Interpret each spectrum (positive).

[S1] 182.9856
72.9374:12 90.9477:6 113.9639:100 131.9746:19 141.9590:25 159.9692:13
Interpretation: Reads as inorganic or metal-containing ion. (p = 0.80). Elutes at 0.4 min.

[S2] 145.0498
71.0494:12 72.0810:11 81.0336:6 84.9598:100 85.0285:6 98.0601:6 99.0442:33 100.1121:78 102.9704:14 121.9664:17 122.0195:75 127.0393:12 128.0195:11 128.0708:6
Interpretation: Composition C6H9O4+; not identified further. Much of the strong signal is not assigned to this ion. Elutes at 0.5 min.

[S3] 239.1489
73.0287:18[C3H5O2+] 87.0442:6[C4H7O2+] 89.0597:100[C4H9O2+ from *CCOCCO] 133.0862:37[C6H13O3+ from *CCOCCOCCO] 142.9484:22 151.0967:5[C6H15O4+ from *OCCOCCOCCO] 171.9219:7 180.9041:10 181.0497:4 185.9018:17 193.9308:6 195.1232:27[C8H19O5+ (loss of C2H4O)] 203.9115:5 223.1178:5[C9H19O6+ (loss of CH4)]
Interpretation: [M+H]+ of C10H22O6, probably pentaethylene glycol, OCCOCCOCCOCCOCCO. Likely class: Organooxygen compounds. (p = 0.77). Elutes at 0.8 min.
Ranked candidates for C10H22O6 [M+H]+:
  pentaethylene glycol, OCCOCCOCCOCCOCCO, p=77%
  none of these, p=23%

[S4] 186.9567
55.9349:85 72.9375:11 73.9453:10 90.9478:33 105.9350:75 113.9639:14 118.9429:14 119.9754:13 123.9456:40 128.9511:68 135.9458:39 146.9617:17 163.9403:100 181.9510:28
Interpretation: Reads as inorganic or metal-containing ion. (p = 0.80). Elutes at 0.4 min.

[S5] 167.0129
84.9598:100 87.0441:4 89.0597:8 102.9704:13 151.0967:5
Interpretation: Reads as inorganic or metal-containing ion. (p = 0.80). Elutes at 0.5 min.

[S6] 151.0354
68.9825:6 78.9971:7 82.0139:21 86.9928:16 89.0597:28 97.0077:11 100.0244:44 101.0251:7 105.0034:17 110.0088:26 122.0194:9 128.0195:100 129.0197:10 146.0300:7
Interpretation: Probably not a sample metabolite as such: magnesium adduct ion, MgC5H7N2O2+. (p = 0.79). Elutes at 1.0 min.

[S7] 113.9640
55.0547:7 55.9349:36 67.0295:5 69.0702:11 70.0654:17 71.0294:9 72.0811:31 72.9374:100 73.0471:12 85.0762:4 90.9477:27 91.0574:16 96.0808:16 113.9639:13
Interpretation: Probably not a sample metabolite as such: iron adduct ion, FeC2H4NO+. A better scan would help confirm this. (p = 0.95). Elutes at 0.4 min.

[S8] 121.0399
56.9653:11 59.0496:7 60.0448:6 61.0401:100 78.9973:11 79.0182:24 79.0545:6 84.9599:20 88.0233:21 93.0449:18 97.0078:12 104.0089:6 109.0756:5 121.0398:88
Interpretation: Composition C6H5N2O+; not identified further. This ion alone may not settle the call. Elutes at 0.9 min.

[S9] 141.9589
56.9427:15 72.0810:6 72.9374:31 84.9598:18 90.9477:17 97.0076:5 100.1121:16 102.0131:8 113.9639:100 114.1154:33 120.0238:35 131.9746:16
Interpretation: Reads as inorganic or metal-containing ion. (p = 0.80). Elutes at 0.5 min.

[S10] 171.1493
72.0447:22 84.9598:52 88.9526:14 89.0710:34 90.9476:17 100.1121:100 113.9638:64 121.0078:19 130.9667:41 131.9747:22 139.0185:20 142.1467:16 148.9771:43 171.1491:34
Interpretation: Ion formula probably C9H19N2O+. Much of the strong signal is not assigned to this ion. Elutes at 1.0 min.

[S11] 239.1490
53.9962:4 73.0287:23[C3H5O2+] 82.9879:4 87.0442:9[C4H7O2+] 89.0598:100[C4H9O2+] 90.0633:6 107.0704:6[C4H11O3+] 111.9479:4 133.0863:33[C6H13O3+] 147.8326:4 177.1127:5[C8H17O4+ (loss of C2H6O2)] 195.1234:24[C8H19O5+ (loss of C2H4O)] 224.7910:5
Interpretation: [M+H]+ of C10H22O6; best candidate, uncertain: pentaethylene glycol, OCCOCCOCCOCCOCCO. Likely class: Organooxygen compounds. (p = 0.68). Elutes at 0.4 min.
Ranked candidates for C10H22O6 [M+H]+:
  pentaethylene glycol, OCCOCCOCCOCCOCCO, p=68%
  none of these, p=32%

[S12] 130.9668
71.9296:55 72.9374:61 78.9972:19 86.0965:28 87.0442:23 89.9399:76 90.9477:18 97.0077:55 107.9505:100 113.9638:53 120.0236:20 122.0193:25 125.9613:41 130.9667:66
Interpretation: Probably not a sample metabolite as such: iron adduct ion, FeC2H5NO2+. (p = 0.97). Elutes at 0.4 min.

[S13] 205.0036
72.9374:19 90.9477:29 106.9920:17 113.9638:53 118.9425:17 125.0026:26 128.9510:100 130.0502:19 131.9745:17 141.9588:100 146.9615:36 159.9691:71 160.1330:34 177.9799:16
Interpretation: Reads as inorganic or metal-containing ion. (p = 0.80). Elutes at 0.8 min.

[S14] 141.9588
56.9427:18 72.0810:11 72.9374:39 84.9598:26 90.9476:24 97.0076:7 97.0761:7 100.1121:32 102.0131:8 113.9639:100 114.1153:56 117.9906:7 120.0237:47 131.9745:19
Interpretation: Reads as inorganic or metal-containing ion. (p = 0.80). Elutes at 0.7 min.

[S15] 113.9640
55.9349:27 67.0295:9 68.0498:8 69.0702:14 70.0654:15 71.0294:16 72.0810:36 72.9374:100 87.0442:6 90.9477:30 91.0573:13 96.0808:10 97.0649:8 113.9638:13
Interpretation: Probably not a sample metabolite as such: iron adduct ion, FeC2H4NO+. (p = 0.97). Elutes at 0.9 min.

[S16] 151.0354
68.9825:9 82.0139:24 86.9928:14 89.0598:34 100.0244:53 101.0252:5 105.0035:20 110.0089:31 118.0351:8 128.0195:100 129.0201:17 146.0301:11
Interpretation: Probably not a sample metabolite as such: magnesium adduct ion, MgC5H7N2O2+. (p = 0.79). Elutes at 0.5 min.

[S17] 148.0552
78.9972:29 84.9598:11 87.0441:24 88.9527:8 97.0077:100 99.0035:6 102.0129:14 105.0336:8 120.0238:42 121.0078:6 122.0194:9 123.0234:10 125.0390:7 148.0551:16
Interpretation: Neutral losses: C2H4 to 120.0238, C2H6O to 102.0129. Fragments with one fitting formula: 87.0441 C4H7O2+. Elutes at 1.0 min.

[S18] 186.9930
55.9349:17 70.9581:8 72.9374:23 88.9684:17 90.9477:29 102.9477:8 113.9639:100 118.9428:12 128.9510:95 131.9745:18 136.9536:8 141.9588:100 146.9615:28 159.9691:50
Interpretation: Reads as inorganic or metal-containing ion. (p = 0.80). Elutes at 0.9 min.

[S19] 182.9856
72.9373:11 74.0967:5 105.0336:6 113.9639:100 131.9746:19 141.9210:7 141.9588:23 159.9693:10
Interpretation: Reads as inorganic or metal-containing ion. (p = 0.80). Elutes at 0.7 min.

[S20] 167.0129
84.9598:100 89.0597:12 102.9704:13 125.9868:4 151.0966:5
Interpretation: Reads as inorganic or metal-containing ion. (p = 0.80). Elutes at 0.9 min.

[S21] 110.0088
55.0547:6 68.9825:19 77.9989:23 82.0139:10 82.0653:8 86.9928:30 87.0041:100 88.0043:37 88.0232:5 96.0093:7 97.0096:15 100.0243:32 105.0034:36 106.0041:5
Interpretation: Probably not a sample metabolite as such: magnesium adduct ion, MgC3H4NO2+. (p = 0.94). Elutes at 1.0 min.

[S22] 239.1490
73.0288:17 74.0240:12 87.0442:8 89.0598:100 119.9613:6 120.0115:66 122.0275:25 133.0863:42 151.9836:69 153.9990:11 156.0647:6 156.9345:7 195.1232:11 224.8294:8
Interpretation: [M+H]+ of C10H22O6; best candidate, uncertain: pentaethylene glycol, OCCOCCOCCOCCOCCO. Much of the strong signal is not assigned to this ion. Elutes at 0.6 min.

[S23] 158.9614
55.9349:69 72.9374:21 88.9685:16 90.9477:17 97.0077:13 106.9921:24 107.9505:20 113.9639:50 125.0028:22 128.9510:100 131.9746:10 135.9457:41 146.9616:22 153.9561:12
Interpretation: Reads as inorganic or metal-containing ion. (p = 0.80). Elutes at 0.4 min.

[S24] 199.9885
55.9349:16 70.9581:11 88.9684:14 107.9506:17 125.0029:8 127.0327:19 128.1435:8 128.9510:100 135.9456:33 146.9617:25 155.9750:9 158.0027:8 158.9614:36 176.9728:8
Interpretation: Reads as inorganic or metal-containing ion. (p = 0.80). Elutes at 0.7 min.

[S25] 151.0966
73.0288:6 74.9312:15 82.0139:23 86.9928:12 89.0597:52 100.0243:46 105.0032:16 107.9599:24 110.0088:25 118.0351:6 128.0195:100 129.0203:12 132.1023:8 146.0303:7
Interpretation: Composition C6H15O4+; not identified further. Much of the strong signal is not assigned to this ion. Elutes at 0.7 min.

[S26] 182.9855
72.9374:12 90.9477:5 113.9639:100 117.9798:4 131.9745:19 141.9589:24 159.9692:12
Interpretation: Reads as inorganic or metal-containing ion. (p = 0.80). Elutes at 1.0 min.

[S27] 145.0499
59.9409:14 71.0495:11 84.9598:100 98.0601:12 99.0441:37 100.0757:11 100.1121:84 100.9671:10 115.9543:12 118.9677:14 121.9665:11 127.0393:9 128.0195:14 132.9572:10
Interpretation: Composition C6H9O4+; not identified further. Much of the strong signal is not assigned to this ion. Elutes at 0.9 min.

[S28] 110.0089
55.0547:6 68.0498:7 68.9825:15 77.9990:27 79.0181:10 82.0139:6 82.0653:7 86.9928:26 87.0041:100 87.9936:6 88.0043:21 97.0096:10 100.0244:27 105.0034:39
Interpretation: Probably not a sample metabolite as such: magnesium adduct ion, MgC3H4NO2+. (p = 0.94). Elutes at 0.4 min.

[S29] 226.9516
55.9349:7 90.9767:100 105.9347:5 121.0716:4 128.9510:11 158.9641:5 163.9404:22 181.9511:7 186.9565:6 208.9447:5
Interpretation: Reads as inorganic or metal-containing ion. (p = 0.80). Elutes at 0.5 min.

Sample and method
Mass spectrometer: Q Exactive
Study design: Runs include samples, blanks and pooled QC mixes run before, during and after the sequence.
Title: Laboratory UC Berkeley Metabolomics
